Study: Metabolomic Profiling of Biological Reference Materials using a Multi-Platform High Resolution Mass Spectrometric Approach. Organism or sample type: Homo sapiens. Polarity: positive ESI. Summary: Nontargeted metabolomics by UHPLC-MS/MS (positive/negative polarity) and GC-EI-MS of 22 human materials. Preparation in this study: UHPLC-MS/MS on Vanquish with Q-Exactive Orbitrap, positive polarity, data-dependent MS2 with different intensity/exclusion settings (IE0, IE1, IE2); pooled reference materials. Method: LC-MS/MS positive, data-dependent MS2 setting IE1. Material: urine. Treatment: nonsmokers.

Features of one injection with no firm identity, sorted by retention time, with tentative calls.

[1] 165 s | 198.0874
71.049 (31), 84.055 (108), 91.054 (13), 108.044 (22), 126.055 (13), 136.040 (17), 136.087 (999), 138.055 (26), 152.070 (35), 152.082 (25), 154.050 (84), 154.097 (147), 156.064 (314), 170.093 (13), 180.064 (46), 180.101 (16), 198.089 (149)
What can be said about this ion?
Likely formula C8H11N3O3 ([M+H]+, ion C8H12N3O3+).
Assigned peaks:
- 198.089 = C8H12N3O3+ (precursor)
- 154.097 = C7H12N3O+ (loss of CO2)
- 154.050 = C7H8NO3+ (loss of CH4N2)
- 136.087 = C7H10N3+ (loss of CH2O3)
- 84.055 = C3H6N3+

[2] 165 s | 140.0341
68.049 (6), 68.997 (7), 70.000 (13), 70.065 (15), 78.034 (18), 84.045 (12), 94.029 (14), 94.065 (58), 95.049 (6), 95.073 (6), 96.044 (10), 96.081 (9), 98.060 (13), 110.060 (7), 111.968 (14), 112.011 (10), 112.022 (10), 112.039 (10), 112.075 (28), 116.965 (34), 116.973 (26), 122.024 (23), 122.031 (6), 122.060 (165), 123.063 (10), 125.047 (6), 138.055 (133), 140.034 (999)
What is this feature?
Likely formula C6H5NO3 ([M+H]+, ion C6H6NO3+).

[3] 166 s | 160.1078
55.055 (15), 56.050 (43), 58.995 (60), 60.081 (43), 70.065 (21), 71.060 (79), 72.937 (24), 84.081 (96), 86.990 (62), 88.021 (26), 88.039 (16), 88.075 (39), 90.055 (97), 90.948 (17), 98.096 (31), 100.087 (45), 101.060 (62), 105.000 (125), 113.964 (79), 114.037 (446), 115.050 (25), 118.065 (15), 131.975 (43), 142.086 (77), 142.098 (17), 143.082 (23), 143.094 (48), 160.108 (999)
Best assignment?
Likely formula C6H13N3O2 ([M+H]+, ion C6H14N3O2+).

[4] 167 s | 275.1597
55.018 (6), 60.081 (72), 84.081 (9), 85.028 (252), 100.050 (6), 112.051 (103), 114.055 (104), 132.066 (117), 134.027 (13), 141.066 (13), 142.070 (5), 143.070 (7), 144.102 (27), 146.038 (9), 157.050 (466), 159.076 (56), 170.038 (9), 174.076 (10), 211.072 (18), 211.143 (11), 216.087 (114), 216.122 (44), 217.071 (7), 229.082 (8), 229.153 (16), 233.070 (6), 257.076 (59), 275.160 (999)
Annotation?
Likely formula C12H22N2O5 ([M+H]+, ion C12H23N2O5+).
Possible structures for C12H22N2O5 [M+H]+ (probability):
- CC(=O)NCCC(=O)OC(CC(=O)[O-])C[N+](C)(C)C (in silico), p=0.20
- not listed, p=0.80
Assigned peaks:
- 275.160 = C12H23N2O5+ (precursor)
- 216.087 = C9H14NO5+ (loss of C3H9N)
- 159.076 = C6H11N2O3+
- 157.050 = C7H9O4+
- 144.102 = C7H14NO2+
- 132.066 = C5H10NO3+
- 114.055 = C5H8NO2+
- 85.028 = C4H5O2+
- 60.081 = C3H10N+

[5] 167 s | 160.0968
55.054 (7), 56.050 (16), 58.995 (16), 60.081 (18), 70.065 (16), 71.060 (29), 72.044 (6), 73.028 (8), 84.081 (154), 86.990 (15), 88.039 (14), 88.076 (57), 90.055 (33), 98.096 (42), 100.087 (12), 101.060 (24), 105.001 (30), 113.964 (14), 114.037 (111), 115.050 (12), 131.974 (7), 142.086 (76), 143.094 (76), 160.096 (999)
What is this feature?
Likely formula C7H13NO3 ([M+H]+, ion C7H14NO3+).
Assigned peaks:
- 160.096 = C7H14NO3+ (precursor)
- 142.086 = C7H12NO2+ (loss of H2O)
- 101.060 = C5H9O2+ (loss of C2H5NO)
- 98.096 = C6H12N+ (loss of CH2O3)
- 90.055 = C3H8NO2+ (loss of C4H6O)
- 88.076 = C4H10NO+ (loss of C3H4O2)
- 88.039 = C3H6NO2+ (loss of C4H8O)
- 84.081 = C5H10N+ (loss of C2H4O3)
- 73.028 = C3H5O2+ (loss of C4H9NO)
- 70.065 = C4H8N+ (loss of C3H6O3)
- 60.081 = C3H10N+
- 56.050 = C3H6N+
- 55.054 = C4H7+

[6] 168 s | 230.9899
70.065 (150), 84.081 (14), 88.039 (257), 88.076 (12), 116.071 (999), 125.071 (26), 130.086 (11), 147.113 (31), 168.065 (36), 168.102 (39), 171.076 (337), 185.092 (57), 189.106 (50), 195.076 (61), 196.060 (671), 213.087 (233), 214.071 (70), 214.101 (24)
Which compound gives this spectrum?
Unassigned.

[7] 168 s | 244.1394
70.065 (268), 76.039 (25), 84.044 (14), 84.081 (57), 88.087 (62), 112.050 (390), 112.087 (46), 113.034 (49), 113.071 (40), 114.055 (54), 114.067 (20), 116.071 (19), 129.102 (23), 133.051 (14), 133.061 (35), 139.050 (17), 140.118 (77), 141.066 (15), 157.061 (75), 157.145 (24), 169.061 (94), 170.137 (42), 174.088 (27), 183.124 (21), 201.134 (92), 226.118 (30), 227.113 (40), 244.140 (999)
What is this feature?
Best ion formula, uncertain: C9H18N5O3+. This scan alone may not settle the call.
Assigned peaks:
- 244.140 = C9H18N5O3+ (precursor)
- 227.113 = C9H15N4O3+ (loss of NH3)
- 201.134 = C8H17N4O2+ (loss of HNCO)
- 183.124 = C8H15N4O+ (loss of CH3NO2)
- 174.088 = C6H12N3O3+ (loss of C3H6N2)
- 169.061 = C7H9N2O3+ (loss of C2H9N3)
- 157.145 = C7H17N4+ (loss of C2HNO3)
- 157.061 = C6H9N2O3+ (loss of C3H9N3)
- 140.118 = C7H14N3+
- 139.050 = C6H7N2O2+
- 133.061 = C4H9N2O3+
- 129.102 = C6H13N2O+
- 116.071 = C5H10NO2+
- 114.067 = C4H8N3O+
- 114.055 = C5H8NO2+
- 113.071 = C5H9N2O+
- 113.034 = C4H5N2O2+
- 112.087 = C5H10N3+
- 112.050 = C4H6N3O+
- 88.087 = C3H10N3+
- 84.081 = C5H10N+
- 76.039 = C2H6NO2+
- 70.065 = C4H8N+

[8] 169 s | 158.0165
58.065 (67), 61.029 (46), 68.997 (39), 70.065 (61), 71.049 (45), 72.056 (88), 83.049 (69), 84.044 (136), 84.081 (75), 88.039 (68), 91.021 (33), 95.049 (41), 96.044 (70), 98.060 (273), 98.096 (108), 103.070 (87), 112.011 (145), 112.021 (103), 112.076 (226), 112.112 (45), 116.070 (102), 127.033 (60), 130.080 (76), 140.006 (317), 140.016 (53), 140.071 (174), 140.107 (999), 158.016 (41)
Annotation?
Losses from the precursor: H2O to 140.006, CH2O2 to 112.011. Small ions: 96.044 C5H6NO+.
